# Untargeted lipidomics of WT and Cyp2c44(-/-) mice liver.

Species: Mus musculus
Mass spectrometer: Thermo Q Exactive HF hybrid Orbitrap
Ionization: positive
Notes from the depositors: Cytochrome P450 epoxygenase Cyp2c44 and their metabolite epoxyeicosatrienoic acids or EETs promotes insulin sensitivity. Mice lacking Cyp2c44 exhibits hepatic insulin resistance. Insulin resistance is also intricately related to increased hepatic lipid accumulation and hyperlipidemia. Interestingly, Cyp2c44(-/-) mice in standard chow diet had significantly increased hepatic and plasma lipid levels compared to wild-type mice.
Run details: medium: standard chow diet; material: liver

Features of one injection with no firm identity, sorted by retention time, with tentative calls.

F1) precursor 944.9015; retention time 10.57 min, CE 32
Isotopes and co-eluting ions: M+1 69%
67.0541:12[C5H7+] 69.0698:24[C5H9+] 71.0854:36[C5H11+] 81.0698:18[C6H9+] 83.0854:23[C6H11+] 85.1011:26[C6H13+] 95.0854:16[C7H11+] 97.1011:19[C7H13+] 109.1009:9[C8H13+] 111.1167:8[C8H15+] 599.5022:10 603.5340:12[C39H71O4+] 617.5875:26[C41H77O3+] 629.5511:8 643.6011:17[C43H79O3+] 645.6183:67[C43H81O3+] 647.6334:100[C43H83O3+] 671.6330:12[C45H83O3+]
Best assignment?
Ion formula probably C61H118NO5+.

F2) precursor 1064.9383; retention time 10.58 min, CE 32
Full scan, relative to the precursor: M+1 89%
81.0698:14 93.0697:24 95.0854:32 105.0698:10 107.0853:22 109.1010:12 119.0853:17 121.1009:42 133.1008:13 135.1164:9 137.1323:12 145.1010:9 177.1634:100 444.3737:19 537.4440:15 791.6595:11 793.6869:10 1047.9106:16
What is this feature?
Losses from the precursor: NH3 to 1047.9106. Fragments with one fitting formula: 145.1010 C11H13+, 137.1323 C10H17+, 135.1164 C10H15+, 133.1008 C10H13+, 119.0853 C9H11+, 109.1010 C8H13+, 107.0853 C8H11+, 105.0698 C8H9+, 95.0854 C7H11+, 93.0697 C7H9+, 81.0698 C6H9+.

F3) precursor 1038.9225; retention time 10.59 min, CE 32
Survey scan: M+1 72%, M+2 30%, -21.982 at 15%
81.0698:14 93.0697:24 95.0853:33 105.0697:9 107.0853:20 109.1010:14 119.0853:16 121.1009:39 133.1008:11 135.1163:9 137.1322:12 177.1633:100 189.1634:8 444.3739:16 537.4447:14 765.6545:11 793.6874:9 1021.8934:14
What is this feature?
Losses from the precursor: NH3 to 1021.8934. Fragments with one fitting formula: 137.1322 C10H17+, 135.1163 C10H15+, 133.1008 C10H13+, 119.0853 C9H11+, 109.1010 C8H13+, 107.0853 C8H11+, 105.0697 C8H9+, 95.0853 C7H11+, 93.0697 C7H9+, 81.0698 C6H9+.

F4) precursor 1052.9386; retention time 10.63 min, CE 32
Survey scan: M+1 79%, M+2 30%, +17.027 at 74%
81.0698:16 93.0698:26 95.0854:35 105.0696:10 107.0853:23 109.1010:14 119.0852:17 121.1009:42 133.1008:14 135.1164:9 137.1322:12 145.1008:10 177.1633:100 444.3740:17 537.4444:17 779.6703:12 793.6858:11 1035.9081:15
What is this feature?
Losses from the precursor: NH3 to 1035.9081. Fragments with one fitting formula: 145.1008 C11H13+, 137.1322 C10H17+, 135.1164 C10H15+, 133.1008 C10H13+, 119.0852 C9H11+, 109.1010 C8H13+, 107.0853 C8H11+, 105.0696 C8H9+, 95.0854 C7H11+, 93.0698 C7H9+, 81.0698 C6H9+.

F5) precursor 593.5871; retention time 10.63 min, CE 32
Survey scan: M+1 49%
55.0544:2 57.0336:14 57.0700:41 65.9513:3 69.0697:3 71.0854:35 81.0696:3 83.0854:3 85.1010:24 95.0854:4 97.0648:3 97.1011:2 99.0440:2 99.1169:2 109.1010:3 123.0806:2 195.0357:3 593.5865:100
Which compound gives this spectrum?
Tentative formulas, best first: C39H77O3+ 0.68. The first would be C39H76O3 as [M+H]+. Assuming C39H77O3+: main product ions: 109.1010 C8H13+, 99.1169 C7H15+, 99.0440 C5H7O2+, 97.1011 C7H13+, 97.0648 C6H9O+, 95.0854 C7H11+, 85.1010 C6H13+, 83.0854 C6H11+, 81.0696 C6H9+, 71.0854 C5H11+, 69.0697 C5H9+, 57.0700 C4H9+, 57.0336 C3H5O+, 55.0544 C4H7+.

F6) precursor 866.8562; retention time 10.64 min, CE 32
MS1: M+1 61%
65.9511:3 69.0697:2 71.0854:36[C5H11+] 81.0697:4 83.0853:3 85.1011:23[C6H13+] 95.0854:5[C7H11+] 97.1009:2 99.1168:3 109.1007:3 300.9939:2 537.5236:3 551.5021:8 565.5551:34[C37H73O3+] 566.5582:3 579.5342:9 593.5863:100[C39H77O3+] 594.5905:6
What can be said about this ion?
Ion formula probably C55H112NO5+.

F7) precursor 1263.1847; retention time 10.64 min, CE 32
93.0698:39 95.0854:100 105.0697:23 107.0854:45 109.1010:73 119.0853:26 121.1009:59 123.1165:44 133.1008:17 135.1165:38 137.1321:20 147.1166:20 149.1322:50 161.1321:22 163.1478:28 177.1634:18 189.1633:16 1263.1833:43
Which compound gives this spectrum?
Fragments with one fitting formula: 163.1478 C12H19+, 161.1321 C12H17+, 149.1322 C11H17+, 147.1166 C11H15+, 137.1321 C10H17+, 135.1165 C10H15+, 133.1008 C10H13+, 119.0853 C9H11+, 109.1010 C8H13+, 107.0854 C8H11+, 105.0697 C8H9+, 95.0854 C7H11+, 93.0698 C7H9+.

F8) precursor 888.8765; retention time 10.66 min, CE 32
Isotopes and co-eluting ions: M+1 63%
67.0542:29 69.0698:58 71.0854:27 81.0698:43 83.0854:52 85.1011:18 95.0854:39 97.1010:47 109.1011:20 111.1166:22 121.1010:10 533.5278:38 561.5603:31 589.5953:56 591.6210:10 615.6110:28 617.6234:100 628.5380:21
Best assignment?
Fragments with one fitting formula: 111.1166 C8H15+, 109.1011 C8H13+, 97.1010 C7H13+, 95.0854 C7H11+, 85.1011 C6H13+, 83.0854 C6H11+, 81.0698 C6H9+, 71.0854 C5H11+, 69.0698 C5H9+, 67.0542 C5H7+.

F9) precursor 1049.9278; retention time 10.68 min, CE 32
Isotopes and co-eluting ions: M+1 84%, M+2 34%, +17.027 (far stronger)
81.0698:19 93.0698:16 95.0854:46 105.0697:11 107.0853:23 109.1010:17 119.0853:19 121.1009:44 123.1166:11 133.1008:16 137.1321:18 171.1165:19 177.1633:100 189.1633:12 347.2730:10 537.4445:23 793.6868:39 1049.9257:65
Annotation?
Fragments with one fitting formula: 171.1165 C13H15+, 137.1321 C10H17+, 133.1008 C10H13+, 119.0853 C9H11+, 109.1010 C8H13+, 107.0853 C8H11+, 105.0697 C8H9+, 95.0854 C7H11+, 93.0698 C7H9+, 81.0698 C6H9+.

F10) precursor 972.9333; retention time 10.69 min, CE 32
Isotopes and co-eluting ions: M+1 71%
69.0698:33[C5H9+] 71.0855:61[C5H11+] 81.0698:29[C6H9+] 83.0854:32[C6H11+] 85.1011:48[C6H13+] 91.0542:14[C7H7+] 93.0699:11[C7H9+] 95.0854:28[C7H11+] 97.1011:30[C7H13+] 109.1009:19[C8H13+] 111.1165:12[C8H15+] 121.1009:13 617.5884:13[C41H77O3+] 627.5339:21 645.6183:42[C43H81O3+] 647.6324:13[C43H83O3+] 673.6500:83[C45H85O3+] 675.6656:100[C45H87O3+]
Annotation?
Ion formula probably C63H122NO5+. This ion alone may not settle the call. (p = 0.84)

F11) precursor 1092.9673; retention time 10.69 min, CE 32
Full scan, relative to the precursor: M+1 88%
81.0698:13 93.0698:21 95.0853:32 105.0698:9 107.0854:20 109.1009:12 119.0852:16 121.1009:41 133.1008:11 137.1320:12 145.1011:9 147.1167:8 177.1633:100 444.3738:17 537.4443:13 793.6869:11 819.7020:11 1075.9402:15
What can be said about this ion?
Losses from the precursor: NH3 to 1075.9402. Fragments with one fitting formula: 147.1167 C11H15+, 145.1011 C11H13+, 137.1320 C10H17+, 133.1008 C10H13+, 119.0852 C9H11+, 109.1009 C8H13+, 107.0854 C8H11+, 105.0698 C8H9+, 95.0853 C7H11+, 93.0698 C7H9+, 81.0698 C6H9+.

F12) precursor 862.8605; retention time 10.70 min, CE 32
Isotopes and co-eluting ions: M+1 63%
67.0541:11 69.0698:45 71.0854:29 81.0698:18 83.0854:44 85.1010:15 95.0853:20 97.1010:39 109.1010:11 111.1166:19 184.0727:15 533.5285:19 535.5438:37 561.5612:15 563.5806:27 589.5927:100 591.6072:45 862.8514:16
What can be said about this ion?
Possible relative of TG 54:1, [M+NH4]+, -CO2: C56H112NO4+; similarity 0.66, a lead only. Fragments with one fitting formula: 111.1166 C8H15+, 109.1010 C8H13+, 97.1010 C7H13+, 95.0853 C7H11+, 85.1010 C6H13+, 83.0854 C6H11+, 81.0698 C6H9+, 71.0854 C5H11+, 69.0698 C5H9+, 67.0541 C5H7+.

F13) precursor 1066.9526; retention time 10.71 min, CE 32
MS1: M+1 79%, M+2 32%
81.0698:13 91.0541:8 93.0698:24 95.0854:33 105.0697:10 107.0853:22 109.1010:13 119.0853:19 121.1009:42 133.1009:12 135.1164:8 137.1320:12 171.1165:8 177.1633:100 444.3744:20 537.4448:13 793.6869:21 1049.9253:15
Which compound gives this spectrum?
Losses from the precursor: NH3 to 1049.9253. Fragments with one fitting formula: 171.1165 C13H15+, 137.1320 C10H17+, 135.1164 C10H15+, 133.1009 C10H13+, 119.0853 C9H11+, 109.1010 C8H13+, 107.0853 C8H11+, 105.0697 C8H9+, 95.0854 C7H11+, 93.0698 C7H9+, 91.0541 C7H7+, 81.0698 C6H9+.

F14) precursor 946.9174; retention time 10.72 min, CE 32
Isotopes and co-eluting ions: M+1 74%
67.0541:43[C5H7+] 69.0698:30[C5H9+] 71.0854:52[C5H11+] 79.0542:21[C6H7+] 81.0698:54[C6H9+] 83.0854:29[C6H11+] 85.1010:43[C6H13+] 91.0541:22[C7H7+] 93.0696:24[C7H9+] 95.0854:45[C7H11+] 97.1010:20[C7H13+] 109.1010:23[C8H13+] 601.5180:100 619.6017:49[C41H79O3+] 645.6180:23[C43H81O3+] 647.6316:79[C43H83O3+] 649.6470:52[C43H85O3+] 673.6489:30[C45H85O3+]
What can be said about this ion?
Ion formula probably C61H120NO5+. (p = 0.85)

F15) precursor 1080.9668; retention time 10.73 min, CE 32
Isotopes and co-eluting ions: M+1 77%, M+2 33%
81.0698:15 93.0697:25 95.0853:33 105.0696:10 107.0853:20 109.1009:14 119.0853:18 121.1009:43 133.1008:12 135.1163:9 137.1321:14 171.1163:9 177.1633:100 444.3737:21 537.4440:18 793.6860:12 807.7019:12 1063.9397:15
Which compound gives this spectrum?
Losses from the precursor: NH3 to 1063.9397. Fragments with one fitting formula: 171.1163 C13H15+, 137.1321 C10H17+, 135.1163 C10H15+, 133.1008 C10H13+, 119.0853 C9H11+, 109.1009 C8H13+, 107.0853 C8H11+, 105.0696 C8H9+, 95.0853 C7H11+, 93.0697 C7H9+, 81.0698 C6H9+.

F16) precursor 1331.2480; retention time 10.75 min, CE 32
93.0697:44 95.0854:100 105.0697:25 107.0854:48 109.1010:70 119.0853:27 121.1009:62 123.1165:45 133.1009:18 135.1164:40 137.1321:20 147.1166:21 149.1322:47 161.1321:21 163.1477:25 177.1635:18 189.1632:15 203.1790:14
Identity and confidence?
Fragments with one fitting formula: 163.1477 C12H19+, 161.1321 C12H17+, 149.1322 C11H17+, 147.1166 C11H15+, 137.1321 C10H17+, 135.1164 C10H15+, 133.1009 C10H13+, 119.0853 C9H11+, 109.1010 C8H13+, 107.0854 C8H11+, 105.0697 C8H9+, 95.0854 C7H11+, 93.0697 C7H9+.

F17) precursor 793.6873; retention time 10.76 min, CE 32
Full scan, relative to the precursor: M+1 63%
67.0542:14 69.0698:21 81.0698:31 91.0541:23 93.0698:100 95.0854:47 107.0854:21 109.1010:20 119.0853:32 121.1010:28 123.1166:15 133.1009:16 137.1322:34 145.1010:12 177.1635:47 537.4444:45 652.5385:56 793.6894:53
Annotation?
Fragments with one fitting formula: 145.1010 C11H13+, 137.1322 C10H17+, 133.1009 C10H13+, 119.0853 C9H11+, 109.1010 C8H13+, 107.0854 C8H11+, 95.0854 C7H11+, 93.0698 C7H9+, 91.0541 C7H7+, 81.0698 C6H9+, 69.0698 C5H9+, 67.0542 C5H7+. Possible markers: 91.0541 (benzyl or tropylium).

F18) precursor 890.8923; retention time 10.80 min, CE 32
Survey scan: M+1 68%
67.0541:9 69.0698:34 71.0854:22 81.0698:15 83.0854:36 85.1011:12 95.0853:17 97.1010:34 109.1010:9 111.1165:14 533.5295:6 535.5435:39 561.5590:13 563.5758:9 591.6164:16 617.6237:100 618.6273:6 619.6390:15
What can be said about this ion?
Fragments with one fitting formula: 111.1165 C8H15+, 109.1010 C8H13+, 97.1010 C7H13+, 95.0853 C7H11+, 85.1011 C6H13+, 83.0854 C6H11+, 81.0698 C6H9+, 71.0854 C5H11+, 69.0698 C5H9+, 67.0541 C5H7+.

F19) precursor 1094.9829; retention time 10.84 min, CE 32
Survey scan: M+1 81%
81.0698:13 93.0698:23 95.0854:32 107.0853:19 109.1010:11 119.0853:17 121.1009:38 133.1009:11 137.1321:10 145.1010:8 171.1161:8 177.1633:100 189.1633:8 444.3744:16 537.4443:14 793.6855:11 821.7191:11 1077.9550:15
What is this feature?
Losses from the precursor: NH3 to 1077.9550. Fragments with one fitting formula: 171.1161 C13H15+, 145.1010 C11H13+, 137.1321 C10H17+, 133.1009 C10H13+, 119.0853 C9H11+, 109.1010 C8H13+, 107.0853 C8H11+, 95.0854 C7H11+, 93.0698 C7H9+, 81.0698 C6H9+.

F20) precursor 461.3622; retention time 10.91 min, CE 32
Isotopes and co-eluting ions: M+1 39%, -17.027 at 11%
57.0700:80[C4H9+] 59.0604:7 71.0854:80[C5H11+] 83.0853:7[C6H11+] 85.1010:100[C6H13+] 95.0858:7[C7H11+] 97.0647:12[C6H9O+] 99.0439:9[C5H7O2+] 99.1167:14[C7H15+] 100.1117:6 101.0596:5[C5H9O2+] 109.1007:4[C8H13+] 115.0749:5[C6H11O2+] 123.0802:10 141.1632:8[C10H21+] 149.0230:64[C8H5O3+] 167.0336:5[C8H7O4+] 461.3626:5[C29H49O4+ (precursor)]
Which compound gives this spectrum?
[M+H]+ of C29H48O4; a weak lead is CC(C)CCCCCCCCOC(=O)c1ccccc1C(=O)OCCCCCCCC(C)C or something close to it. Class: Benzene and substituted derivatives. (p = 0.51).
Structure candidates for C29H48O4 [M+H]+, most likely first: CC(C)CCCCCCCCOC(=O)c1ccccc1C(=O)OCCCCCCCC(C)C, p=0.09; 1-O-decyl 2-O-undecyl benzene-1,2-dicarboxylate, CCCCCCCCCCCOC(=O)c1ccccc1C(=O)OCCCCCCCCCC, p=0.08; CC(C)CCCCCCCCCCOC(=O)c1ccccc1C(=O)OCCCCCC(C)C, p=0.05; 1-O-decyl 2-O-(9-methyldecyl) benzene-1,2-dicarboxylate, CCCCCCCCCCOC(=O)c1ccccc1C(=O)OCCCCCCCCC(C)C, p=0.04; 2-O-(8-methylnonyl) 1-O-undecyl benzene-1,2-dicarboxylate, CCCCCCCCCCCOC(=O)c1ccccc1C(=O)OCCCCCCCC(C)C, p=0.03; something else, p=0.71

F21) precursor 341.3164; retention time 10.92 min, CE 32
57.0700:7[C4H9+] 69.0698:6[C5H9+] 71.0853:6[C5H11+] 72.0442:5[C3H6NO+] 81.0697:5[C6H9+] 83.0853:4[C6H11+] 95.0853:7[C7H11+] 97.0647:10[C6H9O+] 99.0438:4[C5H7O2+] 109.1008:7[C8H13+] 121.1011:4 123.0801:7 142.1588:4[C9H20N+] 212.1639:6[C12H22NO2+] 229.1907:5[C12H25N2O2+] 299.2571:6 313.3213:8[C19H41N2O+] 341.3153:100[C20H41N2O2+ (precursor)]
What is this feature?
Ion formula probably C20H41N2O2+. This spectrum alone may not be enough to confirm it. (p = 0.69) The spectrum may be mixed.
Structure candidates for C20H40N2O2 [M+H]+, most likely first: CCCCCCCCCCCCCCCC(=O)NCCCC(N)=O (in silico), p=0.10; something else, p=0.90

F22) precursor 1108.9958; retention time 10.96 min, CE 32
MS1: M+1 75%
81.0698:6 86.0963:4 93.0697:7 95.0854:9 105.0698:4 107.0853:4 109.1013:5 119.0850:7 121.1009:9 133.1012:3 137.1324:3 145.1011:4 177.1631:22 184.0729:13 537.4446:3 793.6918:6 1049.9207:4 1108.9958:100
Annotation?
Losses from the precursor: C3H9N to 1049.9207. Fragments with one fitting formula: 145.1011 C11H13+, 137.1324 C10H17+, 133.1012 C10H13+, 119.0850 C9H11+, 109.1013 C8H13+, 107.0853 C8H11+, 105.0698 C8H9+, 95.0854 C7H11+, 93.0697 C7H9+, 86.0963 C5H12N+, 81.0698 C6H9+.

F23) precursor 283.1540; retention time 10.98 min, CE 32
57.0700:32[C4H9+] 69.0699:52[C5H9+] 81.0698:45[C6H9+] 83.0854:33[C6H11+] 95.0854:75[C7H11+] 97.0647:73[C6H9O+] 107.0854:34[C8H11+] 109.0645:46[C7H9O+] 109.1010:70[C8H13+] 111.0437:40[C6H7O2+] 111.0803:37[C7H11O+] 121.1012:49 123.0801:100 137.0958:50[C9H13O+] 139.0747:35[C8H11O2+] 265.1442:31[C15H21O4+] 265.2161:37 283.1545:51[C15H23O5+ (precursor)]
Best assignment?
Ion C15H23O5+, likely [M+H]+ of C15H22O5; structure open. (p = 0.78) The spectrum may be mixed.

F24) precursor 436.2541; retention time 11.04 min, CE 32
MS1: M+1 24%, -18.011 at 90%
55.0544:26[C4H7+] 59.0492:18[C3H7O+] 60.0808:34 67.0541:18[C5H7+] 69.0696:27[C5H9+] 71.0491:23[C4H7O+] 95.0853:32[C7H11+] 97.0647:85[C6H9O+] 99.0439:100[C5H7O2+] 101.0597:32[C5H9O2+] 109.0643:19[C7H9O+] 109.1008:25[C8H13+] 111.0802:21[C7H11O+] 113.0596:45[C6H9O2+] 115.0749:20[C6H11O2+] 123.0799:37 157.0853:25[C8H13O3+] 436.2540:47[C20H38NO9+ (precursor)]
What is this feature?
Ion formula probably C20H38NO9+. (p = 0.87)

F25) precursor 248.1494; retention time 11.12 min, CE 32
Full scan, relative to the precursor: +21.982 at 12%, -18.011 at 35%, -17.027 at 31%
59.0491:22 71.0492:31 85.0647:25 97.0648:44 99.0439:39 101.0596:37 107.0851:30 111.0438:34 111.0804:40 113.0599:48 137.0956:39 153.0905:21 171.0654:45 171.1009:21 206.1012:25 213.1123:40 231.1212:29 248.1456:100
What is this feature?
Losses from the precursor: H2O + NH3 to 213.1123, C3H6 to 206.1012. Fragments with one fitting formula: 113.0599 C6H9O2+, 59.0491 C3H7O+.
